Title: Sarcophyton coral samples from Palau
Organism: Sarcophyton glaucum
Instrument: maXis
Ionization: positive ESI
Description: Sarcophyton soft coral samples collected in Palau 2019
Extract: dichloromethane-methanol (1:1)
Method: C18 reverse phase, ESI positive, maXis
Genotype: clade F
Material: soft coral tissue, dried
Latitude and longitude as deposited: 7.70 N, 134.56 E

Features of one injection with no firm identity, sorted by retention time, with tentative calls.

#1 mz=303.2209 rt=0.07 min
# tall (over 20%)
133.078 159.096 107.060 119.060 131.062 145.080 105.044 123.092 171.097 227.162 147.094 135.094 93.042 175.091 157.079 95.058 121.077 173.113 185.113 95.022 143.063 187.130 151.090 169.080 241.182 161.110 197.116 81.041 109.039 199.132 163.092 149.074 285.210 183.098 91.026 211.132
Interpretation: Neutral losses: H2O to 285.210. No formula scored well. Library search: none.

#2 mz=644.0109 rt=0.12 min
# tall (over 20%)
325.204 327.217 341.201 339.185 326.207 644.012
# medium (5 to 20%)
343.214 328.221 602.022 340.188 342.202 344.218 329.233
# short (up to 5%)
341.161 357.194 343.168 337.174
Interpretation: Likely inorganic or metal-containing ion. A better scan would help confirm this.

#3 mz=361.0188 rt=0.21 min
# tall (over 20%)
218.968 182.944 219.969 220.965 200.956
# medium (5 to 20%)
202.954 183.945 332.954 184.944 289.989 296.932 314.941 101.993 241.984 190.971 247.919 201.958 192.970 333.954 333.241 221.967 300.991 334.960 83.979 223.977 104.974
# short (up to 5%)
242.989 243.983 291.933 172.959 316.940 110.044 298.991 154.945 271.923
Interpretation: Likely inorganic or metal-containing ion.

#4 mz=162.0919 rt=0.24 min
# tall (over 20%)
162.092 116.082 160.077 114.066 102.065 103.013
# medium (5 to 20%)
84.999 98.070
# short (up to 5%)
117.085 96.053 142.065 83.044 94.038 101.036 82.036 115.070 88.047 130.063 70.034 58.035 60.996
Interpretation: Best ion formula, uncertain: C10H12NO+. A better scan would help confirm this.

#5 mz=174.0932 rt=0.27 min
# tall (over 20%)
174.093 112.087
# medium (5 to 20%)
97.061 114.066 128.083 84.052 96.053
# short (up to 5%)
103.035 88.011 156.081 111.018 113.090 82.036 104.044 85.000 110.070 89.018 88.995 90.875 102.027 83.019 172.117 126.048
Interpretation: Small ions: 156.081 C11H10N+, 112.087 C5H10N3+. No formula scored well. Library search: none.

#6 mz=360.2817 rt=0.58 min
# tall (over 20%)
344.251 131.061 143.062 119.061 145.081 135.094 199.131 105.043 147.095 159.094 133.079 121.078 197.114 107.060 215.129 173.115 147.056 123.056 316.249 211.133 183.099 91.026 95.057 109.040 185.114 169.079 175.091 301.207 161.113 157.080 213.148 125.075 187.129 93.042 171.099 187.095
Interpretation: Neutral losses: C3H9N to 301.207. Small ions: 109.040 C5H5N2O+, 107.060 C6H7N2+. No formula scored well. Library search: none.

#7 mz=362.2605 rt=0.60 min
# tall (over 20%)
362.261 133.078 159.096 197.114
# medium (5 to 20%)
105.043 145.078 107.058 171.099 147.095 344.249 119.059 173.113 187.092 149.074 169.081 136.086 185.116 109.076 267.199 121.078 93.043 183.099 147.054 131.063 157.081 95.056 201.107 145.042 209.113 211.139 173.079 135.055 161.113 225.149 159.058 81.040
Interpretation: Neutral losses: H2O to 344.249. Small ions: 136.086 C7H10N3+, 109.076 C6H9N2+. No formula scored well. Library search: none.

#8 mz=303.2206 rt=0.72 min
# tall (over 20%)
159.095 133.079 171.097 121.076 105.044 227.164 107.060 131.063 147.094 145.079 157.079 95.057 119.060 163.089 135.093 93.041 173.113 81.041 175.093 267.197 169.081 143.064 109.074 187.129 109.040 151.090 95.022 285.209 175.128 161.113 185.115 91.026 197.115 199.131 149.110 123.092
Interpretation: Neutral losses: H2O to 285.209. No formula scored well. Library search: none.

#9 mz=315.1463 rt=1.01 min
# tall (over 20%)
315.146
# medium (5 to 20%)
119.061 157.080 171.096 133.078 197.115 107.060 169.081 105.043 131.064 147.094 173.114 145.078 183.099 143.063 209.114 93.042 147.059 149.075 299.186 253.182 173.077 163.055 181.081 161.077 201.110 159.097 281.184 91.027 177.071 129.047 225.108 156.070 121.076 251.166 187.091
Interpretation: Small ions: 121.076 C7H9N2+, 119.061 C7H7N2+, 107.060 C6H7N2+. No formula scored well. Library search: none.

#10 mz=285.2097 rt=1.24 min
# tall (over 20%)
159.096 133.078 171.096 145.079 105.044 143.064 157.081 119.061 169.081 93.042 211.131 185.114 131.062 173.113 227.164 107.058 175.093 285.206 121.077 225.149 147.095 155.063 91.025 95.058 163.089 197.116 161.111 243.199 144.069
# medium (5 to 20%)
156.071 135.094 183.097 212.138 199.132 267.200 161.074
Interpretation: Neutral losses: H2O to 267.200, C2H2O to 243.199. No formula scored well. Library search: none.

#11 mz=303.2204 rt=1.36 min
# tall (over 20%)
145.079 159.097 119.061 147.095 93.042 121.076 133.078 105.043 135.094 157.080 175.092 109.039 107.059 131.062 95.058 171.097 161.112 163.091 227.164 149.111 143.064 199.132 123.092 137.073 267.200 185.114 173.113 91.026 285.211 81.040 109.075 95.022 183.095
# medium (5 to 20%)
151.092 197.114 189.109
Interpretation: No formula scored well. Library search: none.

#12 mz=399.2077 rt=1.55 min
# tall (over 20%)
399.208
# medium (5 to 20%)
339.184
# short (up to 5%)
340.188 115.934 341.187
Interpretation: Best ion formula, uncertain: C26H27N2O2+. A better scan would help confirm this.

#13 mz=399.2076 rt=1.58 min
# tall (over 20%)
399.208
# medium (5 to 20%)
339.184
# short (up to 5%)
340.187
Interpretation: Best ion formula, uncertain: C26H27N2O2+. A better scan would help confirm this.
Peak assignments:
  m/z 339.184 C24H23N2+
  m/z 399.208 C26H27N2O2+ precursor

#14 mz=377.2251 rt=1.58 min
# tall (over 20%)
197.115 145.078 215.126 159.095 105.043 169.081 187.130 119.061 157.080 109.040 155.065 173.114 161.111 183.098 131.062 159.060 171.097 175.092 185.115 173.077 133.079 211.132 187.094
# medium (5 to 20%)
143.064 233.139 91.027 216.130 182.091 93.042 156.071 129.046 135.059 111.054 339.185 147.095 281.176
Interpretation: Small ions: 109.040 C5H5N2O+. No formula scored well. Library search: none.

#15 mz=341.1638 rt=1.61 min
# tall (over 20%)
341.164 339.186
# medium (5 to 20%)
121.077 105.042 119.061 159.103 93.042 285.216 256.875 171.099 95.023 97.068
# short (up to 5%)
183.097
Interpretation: Small ions: 119.061 C7H7N2+, 95.023 C4H3N2O+. No formula scored well. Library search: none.

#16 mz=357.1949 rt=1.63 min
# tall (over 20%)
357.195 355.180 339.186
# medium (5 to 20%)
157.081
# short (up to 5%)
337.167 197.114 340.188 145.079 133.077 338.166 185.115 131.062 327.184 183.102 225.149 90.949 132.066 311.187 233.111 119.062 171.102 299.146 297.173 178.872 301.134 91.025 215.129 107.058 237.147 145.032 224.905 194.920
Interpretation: Small ions: 171.102 C9H15O3+, 132.066 C5H10NO3+. No formula scored well. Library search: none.
